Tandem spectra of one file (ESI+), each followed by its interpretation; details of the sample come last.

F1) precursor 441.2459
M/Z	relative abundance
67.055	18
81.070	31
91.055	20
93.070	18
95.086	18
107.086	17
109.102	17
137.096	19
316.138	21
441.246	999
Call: Fragments with one fitting formula: 137.096 C9H13O+, 109.102 C8H13+, 107.086 C8H11+, 95.086 C7H11+, 93.070 C7H9+, 81.070 C6H9+. Collision energy 27.5.

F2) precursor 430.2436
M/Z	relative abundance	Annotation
85.029	310	C4H5O2+
105.070	312	C8H9+
107.086	813	C8H11+
119.086	337	C9H11+
123.081	356	C8H11O+
137.096	999	C9H13O+
207.138	404	C13H19O2+
220.170	371	C14H22NO+
250.181	711	C15H24NO2+ (loss of C6H12O6)
283.061	392
Call: Best ion formula, uncertain: C21H36NO8+. (p = 0.63). Collision energy 27.5.

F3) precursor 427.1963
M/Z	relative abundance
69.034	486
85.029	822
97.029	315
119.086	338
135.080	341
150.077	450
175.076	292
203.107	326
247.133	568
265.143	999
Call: Precursor loses C6H10O5 to 265.143, C6H12O6 to 247.133. Fragments with one fitting formula: 150.077 C6H8N5+, 135.080 C9H11O+, 119.086 C9H11+, 85.029 C4H5O2+. Collision energy 27.5.

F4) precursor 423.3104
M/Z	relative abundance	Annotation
67.055	441	C5H7+
81.071	303	C6H9+
93.070	189	C7H9+
95.086	189	C7H11+
109.065	173	C7H9O+
109.101	274	C8H13+
123.081	402	C8H11O+
179.143	612	C12H19O+
331.263	368	C22H35O2+ (loss of C3H8O3)
423.313	999	C25H43O5+ (precursor)
Call: Likely formula C25H42O5 ([M+H]+, ion C25H43O5+). (p = 0.81). Collision energy 27.5.
Chance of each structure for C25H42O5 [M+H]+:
- CCCCCc1oc(C=CCCCCCCCCC(=O)OCC(O)CO)c(C)c1C (in silico), p=0.16
- something else, p=0.84

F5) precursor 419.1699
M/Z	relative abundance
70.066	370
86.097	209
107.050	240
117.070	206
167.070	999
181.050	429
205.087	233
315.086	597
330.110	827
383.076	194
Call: Fragments with one fitting formula: 167.070 C9H11O3+, 117.070 C9H9+, 107.050 C7H7O+. Collision energy 27.5.

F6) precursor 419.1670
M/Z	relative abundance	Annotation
95.086	288	C7H11+
122.027	999	C3H8NO2S+
131.994	556
145.019	219
153.999	357	C3H8NO2S2+
177.999	920	C5H8NO2S2+
195.026	262
223.021	702
266.175	340	C15H24NO3+ (loss of C3H7NO2S2)
419.167	174	C18H31N2O5S2+ (precursor)
Call: Best ion formula, uncertain: C18H31N2O5S2+. (p = 0.58). Collision energy 27.5.
Chance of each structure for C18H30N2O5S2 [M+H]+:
- CCCC1CCCCCCC(O)C(=O)NC2CSSCC(NC2=O)C(=O)O1, p=0.32
- CCCC1CCCCCC(O)CC(=O)NC2CSSCC(NC2=O)C(=O)O1, p=0.09
- something else, p=0.59

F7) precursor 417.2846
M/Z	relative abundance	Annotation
55.055	427	C4H7+
67.055	602	C5H7+
69.071	598	C5H9+
81.071	771	C6H9+
83.086	541	C6H11+
93.070	383	C7H9+
95.086	599	C7H11+
109.102	388	C8H13+
287.222	999	C16H31O4+ (loss of C6H10O3)
343.248	444	C19H35O5+ (loss of C3H6O2)
Call: Best ion formula, uncertain: C22H41O7+. Collision energy 27.5.

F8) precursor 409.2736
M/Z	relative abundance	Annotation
81.071	350	C6H9+
91.055	373	C7H7+
93.070	450	C7H9+
95.050	504	C6H7O+
105.070	999	C8H9+
119.086	699	C9H11+
145.101	354	C11H13+
147.117	364	C11H15+
221.153	618	C14H21O2+ (loss of C13H16O)
409.273	380	C27H37O3+ (precursor)
Call: Likely formula C27H36O3 ([M+H]+, ion C27H37O3+). (p = 0.80). Collision energy 27.5.
Chance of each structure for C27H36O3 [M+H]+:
- Apo-10'-violaxanthal, CC(C=CC=O)=CC=CC=C(C)C=CC=C(C)C=CC12OC1(C)CC(O)CC2(C)C, p=0.23
- CC(C=CC=O)=CC=CC=C(C)C=CC=C(C)C1C=C2C(C)(C)CC(O)CC2(C)O1 (in silico), p=0.05
- CC(=O)CCCC(C)(C)C(=O)C=CC(C)=CC=CC(C)=CC=CC=C(C)C=CC=O, p=0.03
- something else, p=0.69

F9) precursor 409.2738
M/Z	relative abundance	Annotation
91.055	377	C7H7+
93.070	423	C7H9+
95.050	520	C6H7O+
95.086	395	C7H11+
105.070	999	C8H9+
119.086	619	C9H11+
145.101	410	C11H13+
147.117	376	C11H15+
221.154	642	C14H21O2+ (loss of C13H16O)
409.273	383	C27H37O3+ (precursor)
Call: Likely formula C27H36O3 ([M+H]+, ion C27H37O3+). (p = 0.80). Collision energy 27.5.
Chance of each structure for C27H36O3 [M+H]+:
- Apo-10'-violaxanthal, CC(C=CC=O)=CC=CC=C(C)C=CC=C(C)C=CC12OC1(C)CC(O)CC2(C)C, p=0.23
- CC(C=CC=O)=CC=CC=C(C)C=CC=C(C)C1C=C2C(C)(C)CC(O)CC2(C)O1 (in silico), p=0.05
- CC(=O)CCCC(C)(C)C(=O)C=CC(C)=CC=CC(C)=CC=CC=C(C)C=CC=O, p=0.03
- something else, p=0.69

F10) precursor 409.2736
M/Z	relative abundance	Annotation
81.071	335	C6H9+
93.071	393	C7H9+
95.050	436	C6H7O+
105.070	795	C8H9+
119.086	561	C9H11+
147.117	329	C11H15+
167.034	999
221.154	538	C14H21O2+ (loss of C13H16O)
285.076	418
409.272	338	C27H37O3+ (precursor)
Call: Likely formula C27H36O3 ([M+H]+, ion C27H37O3+). (p = 0.79). Collision energy 27.5.
Chance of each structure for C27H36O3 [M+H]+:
- Apo-10'-violaxanthal, CC(C=CC=O)=CC=CC=C(C)C=CC=C(C)C=CC12OC1(C)CC(O)CC2(C)C, p=0.22
- CC(C=CC=O)=CC=CC=C(C)C=CC=C(C)C1C=C2C(C)(C)CC(O)CC2(C)O1 (in silico), p=0.05
- CC(=O)CCCC(C)(C)C(=O)C=CC(C)=CC=CC(C)=CC=CC=C(C)C=CC=O, p=0.03
- something else, p=0.70

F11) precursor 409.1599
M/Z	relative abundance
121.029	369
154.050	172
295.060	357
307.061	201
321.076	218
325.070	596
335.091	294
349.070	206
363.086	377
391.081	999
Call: Fragments with one fitting formula: 154.050 C7H8NO3+. Collision energy 27.5.

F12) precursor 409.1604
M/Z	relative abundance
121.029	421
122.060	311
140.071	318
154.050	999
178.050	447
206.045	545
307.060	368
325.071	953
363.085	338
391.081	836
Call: Fragments with one fitting formula: 154.050 C7H8NO3+, 140.071 C7H10NO2+, 122.060 C7H8NO+. Collision energy 27.5.

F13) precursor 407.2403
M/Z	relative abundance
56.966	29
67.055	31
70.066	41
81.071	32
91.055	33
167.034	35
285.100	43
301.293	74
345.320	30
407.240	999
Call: Unassigned. Collision energy 27.5.

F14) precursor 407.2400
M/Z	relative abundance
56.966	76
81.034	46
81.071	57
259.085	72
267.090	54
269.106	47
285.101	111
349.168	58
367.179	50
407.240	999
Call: Unknown. Collision energy 27.5.

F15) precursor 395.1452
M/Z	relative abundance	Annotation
94.066	410	C6H8N+
122.060	735	C7H8NO+
140.071	767	C7H10NO2+
154.050	999	C7H8NO3+
154.086	160	C8H12NO2+
178.050	515	C9H8NO3+
206.045	519	C10H8NO4+ (loss of C8H15NO4)
208.097	339	C11H14NO3+ (loss of C7H9NO5)
238.071	218	C11H12NO5+ (loss of C7H11NO3)
256.082	632	C11H14NO6+ (loss of C7H9NO2)
Call: Best ion formula, uncertain: C18H23N2O8+. (p = 0.78). Collision energy 27.5.

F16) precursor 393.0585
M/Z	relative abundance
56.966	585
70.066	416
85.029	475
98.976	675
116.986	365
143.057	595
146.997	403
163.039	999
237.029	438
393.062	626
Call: Fragments with one fitting formula: 85.029 C4H5O2+. Collision energy 27.5.

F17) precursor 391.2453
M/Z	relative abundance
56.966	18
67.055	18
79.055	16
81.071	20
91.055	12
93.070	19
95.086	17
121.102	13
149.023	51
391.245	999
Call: Fragments with one fitting formula: 121.102 C9H13+, 95.086 C7H11+, 93.070 C7H9+, 91.055 C7H7+, 79.055 C6H7+. Commonly read as 91.055 (benzyl or tropylium), though other structures fit. Collision energy 27.5.

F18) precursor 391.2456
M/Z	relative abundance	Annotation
67.055	21	C5H7+
81.071	15	C6H9+
109.102	12	C8H13+
149.024	74	C8H5O3+
167.034	186	C8H7O4+
269.081	89
321.167	13	C16H26NaO5+ (loss of C5H10)
350.173	14
368.184	25
391.246	999	C21H36NaO5+ (precursor)
Call: Best ion formula, uncertain: C21H36NaO5+. (p = 0.79). Collision energy 27.5.

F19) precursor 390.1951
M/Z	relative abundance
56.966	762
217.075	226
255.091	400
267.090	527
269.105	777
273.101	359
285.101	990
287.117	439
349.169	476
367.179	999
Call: Reads as metal adduct ion. (p = 0.69). Collision energy 27.5.

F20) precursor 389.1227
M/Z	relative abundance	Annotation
65.039	38
91.055	999	C7H7+
124.076	33
167.034	51	C8H7O4+
257.081	34
293.081	38
323.091	92	C19H15O5+ (loss of CH6O3)
335.091	48	C20H15O5+ (loss of 3 H2O)
353.102	85	C20H17O6+ (loss of 2 H2O)
Call: [M+H-H2O]+ of C20H22O9; a weak lead is trichocarpin, O=C(OCc1ccccc1)c1cc(O)ccc1OC1OC(CO)C(O)C(O)C1O or something close to it. (p = 0.68). Collision energy 27.5.

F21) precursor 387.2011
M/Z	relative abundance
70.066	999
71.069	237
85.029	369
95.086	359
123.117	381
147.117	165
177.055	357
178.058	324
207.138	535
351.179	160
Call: Precursor loses 2 H2O to 351.179, C6H12O6 to 207.138. Fragments with one fitting formula: 147.117 C11H15+, 123.117 C9H15+, 95.086 C7H11+. Collision energy 27.5.

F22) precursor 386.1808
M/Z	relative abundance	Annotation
60.082	465	C3H10N+
85.029	48	C4H5O2+
91.055	53	C7H7+
95.050	163	C6H7O+
119.049	354	C8H7O+
123.044	725	C7H7O2+
147.044	310	C9H7O2+
165.055	999	C9H9O3+
386.181	776	C18H28NO8+ (precursor)
Call: Likely formula C18H27NO8 ([M+H]+, ion C18H28NO8+). (p = 0.82). Collision energy 27.5.
Chance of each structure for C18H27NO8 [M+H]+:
- C[N+](C)(C)C(Cc1ccc(OC2OC(CO)C(O)C(O)C2O)cc1)C(=O)[O-] (in silico), p=0.13
- something else, p=0.87

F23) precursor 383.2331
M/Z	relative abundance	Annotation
118.066	352	C8H8N+
130.065	151	C9H8N+
144.081	222	C10H10N+
146.060	950	C9H8NO+
152.143	858	C10H18N+
188.071	691	C11H10NO2+ (loss of C12H21NO)
196.170	465	C12H22NO+ (loss of C11H9NO2)
254.175	124	C14H24NO3+ (loss of C9H7N)
339.207	422	C21H27N2O2+ (loss of C2H4O)
383.233	999	C23H31N2O3+ (precursor)
Call: Likely formula C23H30N2O3 ([M+H]+, ion C23H31N2O3+). (p = 0.89). Collision energy 27.5.

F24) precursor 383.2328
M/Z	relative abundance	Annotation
118.065	355	C8H8N+
144.081	219	C10H10N+
146.060	913	C9H8NO+
152.143	999	C10H18N+
188.071	684	C11H10NO2+ (loss of C12H21NO)
196.170	604	C12H22NO+ (loss of C11H9NO2)
210.149	131	C12H20NO2+ (loss of C11H11NO)
254.175	107	C14H24NO3+ (loss of C9H7N)
339.207	525	C21H27N2O2+ (loss of C2H4O)
383.232	967	C23H31N2O3+ (precursor)
Call: Likely formula C23H30N2O3 ([M+H]+, ion C23H31N2O3+). (p = 0.89). Collision energy 27.5.

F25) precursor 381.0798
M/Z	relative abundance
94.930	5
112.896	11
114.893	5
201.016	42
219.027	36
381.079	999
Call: Precursor loses C6H10O5 to 219.027, C6H12O6 to 201.016. Candidate ion formulas, none certain: C15H18NaO10+ 0.15. Collision energy 27.5.

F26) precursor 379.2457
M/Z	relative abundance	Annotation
56.966	16
67.055	31	C5H7+
69.981	34
79.055	13	C6H7+
81.071	18	C6H9+
91.055	13	C7H7+
95.086	18	C7H11+
109.101	13	C8H13+
229.075	14
379.245	999	C20H36NaO5+ (precursor)
Call: Best ion formula, uncertain: C20H36NaO5+. (p = 0.68). Collision energy 27.5.
Chance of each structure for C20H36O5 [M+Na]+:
- PGF1alpha (LMFA03010137), CCCCCC(O)C=CC1C(O)CC(O)C1CCCCCCC(=O)O, p=0.10
- something else, p=0.90

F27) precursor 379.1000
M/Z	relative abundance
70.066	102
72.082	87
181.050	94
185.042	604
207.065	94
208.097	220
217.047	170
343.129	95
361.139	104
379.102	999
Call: Precursor loses C6H10O5 to 217.047. Collision energy 27.5.

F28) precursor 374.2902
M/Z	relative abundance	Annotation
67.055	999	C5H7+
71.050	591	C4H7O+
79.055	503	C6H7+
81.071	890	C6H9+
91.055	518	C7H7+
93.070	536	C7H9+
105.070	501	C8H9+
107.086	546	C8H11+
109.101	519	C8H13+
173.117	682	C9H17O3+
Call: Likely formula C20H36O5 ([M+NH4]+, ion C20H40NO5+). (p = 0.83). Collision energy 27.5.

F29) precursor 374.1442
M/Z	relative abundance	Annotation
69.034	219	C4H5O+
81.034	118	C5H5O+
85.029	225	C4H5O2+
91.055	999	C7H7+
97.029	358	C5H5O2+
99.044	110	C5H7O2+
105.019	118	C3H5O4+
127.039	397	C6H7O3+
145.050	260	C6H9O4+
231.050	173	C9H11O7+ (loss of C7H13NO2)
Call: [M+NH4]+ of C16H20O9; a weak lead is O=C(O)CC(=O)OCC1OC(OCc2ccccc2)C(O)C(O)C1O or something close to it. (p = 0.53). Collision energy 27.5.
Chance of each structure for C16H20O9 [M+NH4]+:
- O=C(O)CC(=O)OCC1OC(OCc2ccccc2)C(O)C(O)C1O, p=0.53
- something else, p=0.47

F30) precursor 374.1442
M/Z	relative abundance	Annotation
69.034	172	C4H5O+
81.034	137	C5H5O+
85.029	405	C4H5O2+
87.008	205	C3H3O3+
91.055	999	C7H7+
97.029	155	C5H5O2+
105.019	238	C3H5O4+
109.029	126	C6H5O2+
127.039	282	C6H7O3+
145.050	101	C6H9O4+
Call: [M+NH4]+ of C16H20O9; a weak lead is O=C(O)CC(=O)OCC1OC(OCc2ccccc2)C(O)C(O)C1O or something close to it. Class: Organooxygen compounds. (p = 0.55). Collision energy 27.5.
Chance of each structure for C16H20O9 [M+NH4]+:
- O=C(O)CC(=O)OCC1OC(OCc2ccccc2)C(O)C(O)C1O, p=0.55
- something else, p=0.45

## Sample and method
Species named by the depositors: Wisteria sinensis
Acquired on: Q Exactive
Project: Reference metabolome of Wisteria sinensis, several tissues, redundant spectra removed
